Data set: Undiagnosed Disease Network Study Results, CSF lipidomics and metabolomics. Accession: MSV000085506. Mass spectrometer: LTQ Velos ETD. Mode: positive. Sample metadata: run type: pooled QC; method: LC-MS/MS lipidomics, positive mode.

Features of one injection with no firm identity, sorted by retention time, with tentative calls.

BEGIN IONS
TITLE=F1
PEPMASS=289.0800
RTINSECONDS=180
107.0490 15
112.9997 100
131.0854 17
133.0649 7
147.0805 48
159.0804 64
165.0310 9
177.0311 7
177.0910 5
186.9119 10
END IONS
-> By mass alone: 131.0854 C10H11+, 107.0490 C7H7O+. No formula scored well. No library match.

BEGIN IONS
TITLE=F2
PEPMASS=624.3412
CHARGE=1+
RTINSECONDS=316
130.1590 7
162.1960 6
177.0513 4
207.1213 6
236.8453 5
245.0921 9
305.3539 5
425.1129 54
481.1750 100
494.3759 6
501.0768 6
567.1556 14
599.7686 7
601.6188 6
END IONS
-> By mass alone: 130.1590 C8H20N+. Candidate ion formulas, none certain: C38H46N3O5+ (53% of fragment height). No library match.

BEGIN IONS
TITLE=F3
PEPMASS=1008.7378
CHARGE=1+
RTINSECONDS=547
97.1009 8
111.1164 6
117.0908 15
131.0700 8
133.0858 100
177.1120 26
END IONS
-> [M+NH4]+ of C50H102O18; a weak lead is CCCCCCCCCCCCCCCCOCCOCCOCCOCCOCCOCCOCCOCCOCCOCCOCCOCCOCCOCCOCCOCCOCCO or something close to it. Confidence 0.52.
Structure candidates for C50H102O18 [M+NH4]+, most likely first: 0.52 CCCCCCCCCCCCCCCCOCCOCCOCCOCCOCCOCCOCCOCCOCCOCCOCCOCCOCCOCCOCCOCCOCCO; 0.48 not listed
Fragment ions: 177.1120 = C8H17O4+; 133.0858 = C6H13O3+; 131.0700 = C6H11O3+; 117.0908 = C6H13O2+; 111.1164 = C8H15+; 97.1009 = C7H13+

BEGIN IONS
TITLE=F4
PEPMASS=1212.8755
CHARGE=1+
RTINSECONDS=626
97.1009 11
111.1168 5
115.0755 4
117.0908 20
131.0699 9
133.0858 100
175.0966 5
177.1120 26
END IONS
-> Ion C60H126NO22+, likely [M+NH4]+ of C60H122O22; structure open. Confidence 0.89.
Structure candidates for C60H122O22 [M+NH4]+, most likely first: 0.49 CCCCCCCCCCCCCCCCCCOCCOCCOCCOCCOCCOCCOCCOCCOCCOCCOCCOCCOCCOCCOCCOCCOCCOCCOCCOCCOCCO; 0.51 not listed
Fragment ions: 177.1120 = C8H17O4+; 175.0966 = C8H15O4+; 133.0858 = C6H13O3+; 131.0699 = C6H11O3+; 117.0908 = C6H13O2+; 115.0755 = C6H11O2+; 111.1168 = C8H15+; 97.1009 = C7H13+

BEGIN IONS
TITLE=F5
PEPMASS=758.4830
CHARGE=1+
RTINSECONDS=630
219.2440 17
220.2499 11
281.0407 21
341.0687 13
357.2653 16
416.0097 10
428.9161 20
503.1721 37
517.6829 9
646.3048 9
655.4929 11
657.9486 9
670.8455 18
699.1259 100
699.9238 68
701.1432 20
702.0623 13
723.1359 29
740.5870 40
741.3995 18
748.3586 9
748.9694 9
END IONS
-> Tentative composition C44H64N5O6+. Another ion of the same compound would help confirm this. Much of the strong signal is not assigned to this ion.

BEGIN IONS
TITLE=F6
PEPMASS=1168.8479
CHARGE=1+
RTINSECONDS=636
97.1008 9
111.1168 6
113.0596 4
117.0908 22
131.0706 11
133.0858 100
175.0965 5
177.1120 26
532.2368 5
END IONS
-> Ion C58H122NO21+, likely [M+NH4]+ of C58H118O21; structure open. Likely class: Organooxygen compounds. Confidence 0.89.
Structure candidates for C58H118O21 [M+NH4]+, most likely first: 0.49 CCCCCCCCCCCCCCCCCCOCCOCCOCCOCCOCCOCCOCCOCCOCCOCCOCCOCCOCCOCCOCCOCCOCCOCCOCCOCCO; 0.51 not listed
Fragment ions: 177.1120 = C8H17O4+; 175.0965 = C8H15O4+; 133.0858 = C6H13O3+; 131.0706 = C6H11O3+; 117.0908 = C6H13O2+; 113.0596 = C6H9O2+; 111.1168 = C8H15+; 97.1008 = C7H13+

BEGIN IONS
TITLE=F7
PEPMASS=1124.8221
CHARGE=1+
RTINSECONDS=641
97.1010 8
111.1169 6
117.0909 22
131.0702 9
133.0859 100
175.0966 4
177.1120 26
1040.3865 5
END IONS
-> Tentative composition C56H118NO20+. Confidence 0.66.
Structure candidates for C56H114O20 [M+NH4]+, most likely first: 0.45 CCCCCCCCCCCCCCCCCCOCCOCCOCCOCCOCCOCCOCCOCCOCCOCCOCCOCCOCCOCCOCCOCCOCCOCCOCCO; 0.55 not listed
Fragment ions: 177.1120 = C8H17O4+; 175.0966 = C8H15O4+; 133.0859 = C6H13O3+; 131.0702 = C6H11O3+; 117.0909 = C6H13O2+; 111.1169 = C8H15+; 97.1010 = C7H13+

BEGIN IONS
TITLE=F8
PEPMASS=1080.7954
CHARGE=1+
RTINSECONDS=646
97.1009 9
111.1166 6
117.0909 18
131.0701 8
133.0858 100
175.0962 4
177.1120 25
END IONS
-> Ion C54H114NO19+, likely [M+NH4]+ of C54H110O19; structure open. Likely class: Organooxygen compounds. Confidence 0.89.
Structure candidates for C54H110O19 [M+NH4]+, most likely first: 0.50 CCCCCCCCCCCCCCCCCCOCCOCCOCCOCCOCCOCCOCCOCCOCCOCCOCCOCCOCCOCCOCCOCCOCCOCCO; 0.50 not listed
Fragment ions: 177.1120 = C8H17O4+; 175.0962 = C8H15O4+; 133.0858 = C6H13O3+; 131.0701 = C6H11O3+; 117.0909 = C6H13O2+; 111.1166 = C8H15+; 97.1009 = C7H13+
